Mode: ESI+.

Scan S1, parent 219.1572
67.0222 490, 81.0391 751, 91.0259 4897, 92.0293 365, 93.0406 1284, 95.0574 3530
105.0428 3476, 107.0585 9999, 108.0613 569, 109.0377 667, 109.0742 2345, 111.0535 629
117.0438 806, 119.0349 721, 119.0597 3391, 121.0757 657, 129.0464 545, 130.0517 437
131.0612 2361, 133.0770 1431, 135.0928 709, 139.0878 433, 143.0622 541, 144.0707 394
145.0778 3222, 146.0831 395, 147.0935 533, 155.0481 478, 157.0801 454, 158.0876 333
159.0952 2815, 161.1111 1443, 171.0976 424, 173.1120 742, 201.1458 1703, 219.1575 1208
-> Mass differences fit H2O to 201.1458. tR 204 s.

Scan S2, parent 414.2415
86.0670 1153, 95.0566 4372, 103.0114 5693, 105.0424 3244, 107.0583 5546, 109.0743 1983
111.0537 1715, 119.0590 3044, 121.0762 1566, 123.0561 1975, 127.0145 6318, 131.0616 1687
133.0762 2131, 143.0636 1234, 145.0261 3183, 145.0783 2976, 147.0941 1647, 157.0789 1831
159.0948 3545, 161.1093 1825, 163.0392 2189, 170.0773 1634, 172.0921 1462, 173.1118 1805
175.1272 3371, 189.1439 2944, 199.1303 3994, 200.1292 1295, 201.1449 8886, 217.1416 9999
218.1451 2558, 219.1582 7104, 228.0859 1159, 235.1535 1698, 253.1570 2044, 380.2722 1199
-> Fragments with one fitting formula: 133.0762 C8H9N2+, 121.0762 C7H9N2+. tR 219 s.

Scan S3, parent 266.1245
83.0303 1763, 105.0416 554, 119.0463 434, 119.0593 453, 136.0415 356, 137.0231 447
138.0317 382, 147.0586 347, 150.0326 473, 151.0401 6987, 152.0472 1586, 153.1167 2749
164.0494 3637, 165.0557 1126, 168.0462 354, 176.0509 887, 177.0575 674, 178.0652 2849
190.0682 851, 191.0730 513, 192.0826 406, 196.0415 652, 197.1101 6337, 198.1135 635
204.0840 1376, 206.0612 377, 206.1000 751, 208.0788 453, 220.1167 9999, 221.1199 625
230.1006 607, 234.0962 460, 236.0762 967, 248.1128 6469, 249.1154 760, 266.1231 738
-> Ion formula probably C10H20NO7+. tR 204 s.

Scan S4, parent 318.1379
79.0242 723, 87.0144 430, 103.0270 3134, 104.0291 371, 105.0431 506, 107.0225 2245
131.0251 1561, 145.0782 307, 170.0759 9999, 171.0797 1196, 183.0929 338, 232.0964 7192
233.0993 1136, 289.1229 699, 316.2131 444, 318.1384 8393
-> Ranked ion formulas (unconfirmed): C14H24NO5S+ 0.16. tR 208 s.

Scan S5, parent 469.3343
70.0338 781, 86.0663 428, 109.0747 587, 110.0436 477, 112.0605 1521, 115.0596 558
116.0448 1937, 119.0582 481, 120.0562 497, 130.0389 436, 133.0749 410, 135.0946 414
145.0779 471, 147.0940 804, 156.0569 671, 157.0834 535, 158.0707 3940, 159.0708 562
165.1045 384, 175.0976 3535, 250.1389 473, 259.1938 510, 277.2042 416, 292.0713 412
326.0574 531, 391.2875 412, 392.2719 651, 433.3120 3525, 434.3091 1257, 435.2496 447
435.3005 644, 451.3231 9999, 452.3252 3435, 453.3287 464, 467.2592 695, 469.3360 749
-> Ion formula probably C30H45O4+. This scan alone may not settle the call. tR 212 s.

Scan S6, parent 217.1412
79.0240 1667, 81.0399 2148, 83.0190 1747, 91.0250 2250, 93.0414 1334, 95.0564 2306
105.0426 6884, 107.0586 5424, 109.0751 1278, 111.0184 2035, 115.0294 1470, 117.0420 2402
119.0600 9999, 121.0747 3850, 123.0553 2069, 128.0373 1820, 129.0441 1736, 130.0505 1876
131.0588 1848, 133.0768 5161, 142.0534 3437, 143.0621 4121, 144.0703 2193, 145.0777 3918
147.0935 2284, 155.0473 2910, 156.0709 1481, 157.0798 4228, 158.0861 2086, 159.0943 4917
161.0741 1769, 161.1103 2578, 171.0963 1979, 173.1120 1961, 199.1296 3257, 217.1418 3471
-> Mass differences fit H2O to 199.1296. tR 202 s.

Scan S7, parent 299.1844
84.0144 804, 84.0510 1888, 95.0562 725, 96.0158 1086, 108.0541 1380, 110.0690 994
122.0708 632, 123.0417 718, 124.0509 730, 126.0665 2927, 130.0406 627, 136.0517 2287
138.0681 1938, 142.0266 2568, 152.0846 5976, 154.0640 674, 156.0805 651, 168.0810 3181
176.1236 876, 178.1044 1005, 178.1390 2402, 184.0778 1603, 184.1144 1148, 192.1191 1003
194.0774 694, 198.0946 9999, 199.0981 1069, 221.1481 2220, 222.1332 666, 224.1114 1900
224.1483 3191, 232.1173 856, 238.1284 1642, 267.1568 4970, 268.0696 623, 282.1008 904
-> Mass differences fit CH4O to 267.1568. Fragments with one fitting formula: 122.0708 C6H8N3+. tR 193 s.

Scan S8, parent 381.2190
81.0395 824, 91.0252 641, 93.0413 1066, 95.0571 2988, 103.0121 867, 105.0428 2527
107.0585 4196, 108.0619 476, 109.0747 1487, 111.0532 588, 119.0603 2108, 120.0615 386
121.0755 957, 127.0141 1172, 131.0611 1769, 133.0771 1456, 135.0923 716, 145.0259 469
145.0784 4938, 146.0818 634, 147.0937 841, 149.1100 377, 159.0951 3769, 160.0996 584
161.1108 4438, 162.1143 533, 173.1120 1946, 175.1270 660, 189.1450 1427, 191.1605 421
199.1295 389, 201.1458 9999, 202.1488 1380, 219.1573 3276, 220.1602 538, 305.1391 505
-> Fragments with one fitting formula: 121.0755 C7H9N2+, 119.0603 C7H7N2+. tR 203 s.

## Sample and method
Species named by the depositors: Several mushrooms species
Mass spectrometer: impact HD
Material: mushroom fruiting body tissue
Extract: methanol
Setting: wild collected, mushroom festival, rural
Project: Mount Pisgah Mushrooms 2019 Samples
Tags: Mushrooms, Mount Pisgah
Repository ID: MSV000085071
